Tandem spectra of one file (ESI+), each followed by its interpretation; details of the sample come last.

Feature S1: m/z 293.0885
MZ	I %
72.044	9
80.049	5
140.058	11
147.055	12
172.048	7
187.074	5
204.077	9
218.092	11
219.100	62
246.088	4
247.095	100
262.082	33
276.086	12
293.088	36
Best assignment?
Ion C12H13N4O5+, likely [M+H]+ of C12H12N4O5; structure open. Retention time: 4.2 min.

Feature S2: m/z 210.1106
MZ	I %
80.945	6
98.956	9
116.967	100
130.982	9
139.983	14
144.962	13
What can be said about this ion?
Tentative composition C9H17NNaO3+. Another ion of the same compound would help confirm this. Some main peaks are unassigned, so the spectrum may be mixed. Retention time: 4.2 min.

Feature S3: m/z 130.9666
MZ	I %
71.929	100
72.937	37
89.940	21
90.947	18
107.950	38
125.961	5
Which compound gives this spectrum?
Likely inorganic or metal-containing ion. Retention time: 4.3 min.

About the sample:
Sample: run type: standard; method: Orbitrap ID-X, LC-MS/MS
Project: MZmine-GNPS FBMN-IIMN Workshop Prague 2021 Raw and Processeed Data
